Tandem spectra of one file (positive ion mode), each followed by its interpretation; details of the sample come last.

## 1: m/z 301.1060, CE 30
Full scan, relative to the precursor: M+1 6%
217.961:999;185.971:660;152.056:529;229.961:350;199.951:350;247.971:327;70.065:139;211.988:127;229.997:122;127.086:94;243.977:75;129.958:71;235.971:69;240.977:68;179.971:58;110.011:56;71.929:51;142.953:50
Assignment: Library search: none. No confident formula. By mass alone: 127.086 C6H11N2O+, 70.065 C4H8N+. RT 2.2 min.

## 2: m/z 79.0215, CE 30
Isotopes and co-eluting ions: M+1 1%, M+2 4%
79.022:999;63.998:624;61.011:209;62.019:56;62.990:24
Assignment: Tentative composition C2H7OS+. RT 2.1 min.
Structure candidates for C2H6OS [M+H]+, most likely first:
  Dimethyl sulfoxide, C[S+](C)[O-], p=41%
  2-Mercaptoethanol, OCCS, p=4%
  none of these, p=55%
Peak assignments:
  79.022: precursor
  61.011: C2H5S+ (H2O lost)

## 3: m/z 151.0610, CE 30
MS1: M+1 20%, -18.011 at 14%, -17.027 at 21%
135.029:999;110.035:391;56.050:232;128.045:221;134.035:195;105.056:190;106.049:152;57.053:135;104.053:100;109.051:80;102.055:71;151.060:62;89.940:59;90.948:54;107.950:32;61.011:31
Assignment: The ion is C5H12NO2S+. What was isolated is the M+1 isotope of that ion. RT 2.1 min.

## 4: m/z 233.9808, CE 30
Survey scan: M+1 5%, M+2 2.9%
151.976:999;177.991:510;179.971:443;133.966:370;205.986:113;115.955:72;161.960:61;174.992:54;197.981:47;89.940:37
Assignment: Reads as iron adduct ion (FeC6H10O6+). RT 2.1 min.

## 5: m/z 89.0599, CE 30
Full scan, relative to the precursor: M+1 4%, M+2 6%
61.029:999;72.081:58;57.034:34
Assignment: C4H9O2+; most likely C4H8O2 as [M+H]+. No structure assigned. RT 2.2 min.
Structure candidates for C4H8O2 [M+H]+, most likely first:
  Ethyl acetate, CCOC(C)=O, p=41%
  2-methoxy-3-methyloxirane, COC1OC1C, p=5%
  2-methyloxetan-2-ol, CC1(O)CCO1, p=4%
  none of these, p=50%
Peak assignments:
  61.029: C2H5O2+ (C2H4 lost)

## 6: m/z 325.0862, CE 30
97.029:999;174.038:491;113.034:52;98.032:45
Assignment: Tentative composition C10H10N10NaO2+. The spectrum may be mixed. RT 2.2 min.
Structure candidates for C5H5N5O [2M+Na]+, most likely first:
  guanine, Nc1nc(O)c2[nH]cnc2n1, p=18%
  Isoguanine, Nc1nc(=O)[nH]c2nc[nH]c12, p=5%
  none of these, p=77%
Peak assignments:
  174.038: C5H5N5NaO+
  113.034: C4H5N2O2+

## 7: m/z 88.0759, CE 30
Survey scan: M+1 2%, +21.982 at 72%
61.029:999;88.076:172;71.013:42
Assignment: Tentative composition C4H10NO+. Some main peaks are unassigned, so the spectrum may be mixed. RT 2.4 min.

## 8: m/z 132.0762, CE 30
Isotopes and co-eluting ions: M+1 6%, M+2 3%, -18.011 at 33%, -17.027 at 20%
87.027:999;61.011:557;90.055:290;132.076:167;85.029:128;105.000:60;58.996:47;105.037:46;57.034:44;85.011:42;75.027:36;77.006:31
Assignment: The ion is C4H10N3O2+. Some main peaks are unassigned, so the spectrum may be mixed. RT 2.2 min.

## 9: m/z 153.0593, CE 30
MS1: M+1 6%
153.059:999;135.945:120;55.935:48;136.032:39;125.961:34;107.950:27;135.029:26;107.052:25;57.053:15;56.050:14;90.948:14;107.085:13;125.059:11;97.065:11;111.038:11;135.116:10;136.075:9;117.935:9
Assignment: The ion is C5H6N5O+. What was isolated is the M+1 isotope of that ion. RT 2.2 min.

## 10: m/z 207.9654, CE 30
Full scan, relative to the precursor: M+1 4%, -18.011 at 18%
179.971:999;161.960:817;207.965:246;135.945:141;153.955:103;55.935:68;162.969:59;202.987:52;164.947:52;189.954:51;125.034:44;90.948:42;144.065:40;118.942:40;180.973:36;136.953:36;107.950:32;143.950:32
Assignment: Reads as inorganic or metal-containing ion. RT 2.1 min.

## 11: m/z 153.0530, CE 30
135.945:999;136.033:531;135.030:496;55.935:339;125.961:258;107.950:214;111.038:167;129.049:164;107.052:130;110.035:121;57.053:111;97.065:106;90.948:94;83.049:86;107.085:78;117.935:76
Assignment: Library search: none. No confident formula. By mass alone: 110.035 C4H4N3O+, 97.065 C6H9O+, 83.049 C5H7O+. The spectrum may be mixed. RT 2.2 min.

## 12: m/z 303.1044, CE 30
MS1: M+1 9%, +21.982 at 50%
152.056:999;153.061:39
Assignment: [2M+H]+ of C5H5N5O, probably guanine, Nc1nc(O)c2[nH]cnc2n1. Likely class: Imidazopyrimidines. Another ion of the same compound would help confirm this. RT 2.2 min.
Peak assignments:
  152.056: C5H6N5O+

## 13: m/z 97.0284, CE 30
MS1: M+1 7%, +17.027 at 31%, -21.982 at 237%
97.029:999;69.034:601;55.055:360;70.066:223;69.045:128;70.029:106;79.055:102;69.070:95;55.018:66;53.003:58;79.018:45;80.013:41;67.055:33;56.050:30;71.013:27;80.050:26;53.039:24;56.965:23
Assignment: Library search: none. No confident formula. Precursor loses CO to 69.034, C2H2O to 55.018. RT 2.3 min.

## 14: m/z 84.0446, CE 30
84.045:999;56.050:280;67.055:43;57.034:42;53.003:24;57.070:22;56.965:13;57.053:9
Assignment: C4H6NO+; most likely C4H5NO as [M+H]+. No structure assigned. The spectrum may be mixed. RT 2.4 min.
Peak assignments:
  84.045: precursor
  57.034: C3H5O+ (HCN lost)
  56.050: C3H6N+ (CO lost)
  53.003: C3HO+ (CH5N lost)

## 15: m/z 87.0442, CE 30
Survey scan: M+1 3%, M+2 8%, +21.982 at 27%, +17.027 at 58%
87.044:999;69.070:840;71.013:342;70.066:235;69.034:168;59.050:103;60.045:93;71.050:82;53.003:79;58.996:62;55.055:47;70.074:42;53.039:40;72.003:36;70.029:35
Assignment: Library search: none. No confident formula. Precursor loses H2O to 69.034, CO to 59.050. By mass alone: 71.013 C3H3O2+. RT 2.1 min.

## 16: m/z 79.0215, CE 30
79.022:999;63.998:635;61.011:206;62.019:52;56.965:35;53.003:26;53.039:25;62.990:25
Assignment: Tentative composition C2H7OS+. RT 2.4 min.
Structure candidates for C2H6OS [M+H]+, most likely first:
  Dimethyl sulfoxide, C[S+](C)[O-], p=41%
  2-Mercaptoethanol, OCCS, p=4%
  none of these, p=55%
Peak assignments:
  79.022: precursor
  61.011: C2H5S+ (H2O lost)

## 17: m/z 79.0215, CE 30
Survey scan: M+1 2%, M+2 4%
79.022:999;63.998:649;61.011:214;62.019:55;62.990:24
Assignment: Tentative composition C2H7OS+. RT 2.2 min.
Structure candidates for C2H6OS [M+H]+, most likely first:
  Dimethyl sulfoxide, C[S+](C)[O-], p=41%
  2-Mercaptoethanol, OCCS, p=4%
  none of these, p=55%
Peak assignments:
  79.022: precursor
  61.011: C2H5S+ (H2O lost)

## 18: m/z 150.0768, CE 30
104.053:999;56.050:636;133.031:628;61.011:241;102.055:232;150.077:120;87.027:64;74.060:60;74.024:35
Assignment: Tentative composition C6H8N5+. Some main peaks are unassigned, so the spectrum may be mixed. The spectrum may be mixed. RT 2.0 min.

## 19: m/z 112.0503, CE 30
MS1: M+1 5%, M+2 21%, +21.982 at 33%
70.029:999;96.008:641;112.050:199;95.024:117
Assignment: [M+H]+ of C4H5N3O, probably Isocytosine, Nc1nc(=O)cc[nH]1. Likely class: Diazines. RT 2.2 min.
Structure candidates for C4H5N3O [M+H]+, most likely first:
  Isocytosine, Nc1nc(=O)cc[nH]1, p=72%
  4-amino-5H-pyrimidin-2-one, NC1=NC(=O)N=CC1, p=8%
  none of these, p=20%
Peak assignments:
  112.050: precursor
  95.024: C4H3N2O+ (NH3 lost)
  70.029: C3H4NO+ (CH2N2 lost)

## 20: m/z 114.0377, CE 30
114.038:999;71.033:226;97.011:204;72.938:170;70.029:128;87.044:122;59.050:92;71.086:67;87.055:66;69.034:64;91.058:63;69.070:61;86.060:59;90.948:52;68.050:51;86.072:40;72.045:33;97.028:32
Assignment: Tentative composition C4H5N2O2+. What was isolated is the M+1 isotope of that ion. The spectrum may be mixed. RT 2.3 min.

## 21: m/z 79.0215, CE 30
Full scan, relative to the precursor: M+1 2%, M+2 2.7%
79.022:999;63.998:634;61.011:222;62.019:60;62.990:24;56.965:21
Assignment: Tentative composition C2H7OS+. RT 2.3 min.
Structure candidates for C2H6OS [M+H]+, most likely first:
  Dimethyl sulfoxide, C[S+](C)[O-], p=41%
  2-Mercaptoethanol, OCCS, p=4%
  none of these, p=55%
Peak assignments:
  79.022: precursor
  61.011: C2H5S+ (H2O lost)

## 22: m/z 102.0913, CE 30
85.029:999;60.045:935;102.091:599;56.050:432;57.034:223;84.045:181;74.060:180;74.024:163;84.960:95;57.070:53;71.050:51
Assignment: The ion is C5H12NO+. The spectrum may be mixed. RT 2.2 min.
Peak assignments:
  102.091: precursor
  74.060: C3H8NO+ (C2H4 lost)
  71.050: C4H7O+ (CH5N lost)
  60.045: C2H6NO+ (C3H6 lost)
  57.070: C4H9+ (CH3NO lost)
  57.034: C3H5O+ (C2H7N lost)
  56.050: C3H6N+ (C2H6O lost)

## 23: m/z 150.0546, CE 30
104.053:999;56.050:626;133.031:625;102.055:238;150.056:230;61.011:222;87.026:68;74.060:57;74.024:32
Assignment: Tentative composition C8H8NO2+. Another ion of the same compound would help confirm this. The spectrum may be mixed. RT 2.3 min.

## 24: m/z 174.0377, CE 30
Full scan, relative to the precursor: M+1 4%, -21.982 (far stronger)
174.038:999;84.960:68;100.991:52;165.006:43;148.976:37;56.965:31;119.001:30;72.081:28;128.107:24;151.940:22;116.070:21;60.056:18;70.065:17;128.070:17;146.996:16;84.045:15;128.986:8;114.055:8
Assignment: The ion is C5H5N5NaO+. Another ion of the same compound would help confirm this. RT 2.1 min.

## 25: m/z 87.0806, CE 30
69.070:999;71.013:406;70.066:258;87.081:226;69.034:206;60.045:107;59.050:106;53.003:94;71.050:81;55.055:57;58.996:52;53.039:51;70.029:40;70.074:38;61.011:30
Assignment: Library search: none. No confident formula. Precursor loses H2O to 69.070. By mass alone: 71.050 C4H7O+. The spectrum may be mixed. RT 2.0 min.

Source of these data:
Species: Homo sapiens
Method: positive mode, HSS T3 reversed phase
Time: 72 h pyruvate deprivation
Material: colorectal cancer cells
Treatment: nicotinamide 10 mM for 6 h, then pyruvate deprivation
Strain: RKO
Sample: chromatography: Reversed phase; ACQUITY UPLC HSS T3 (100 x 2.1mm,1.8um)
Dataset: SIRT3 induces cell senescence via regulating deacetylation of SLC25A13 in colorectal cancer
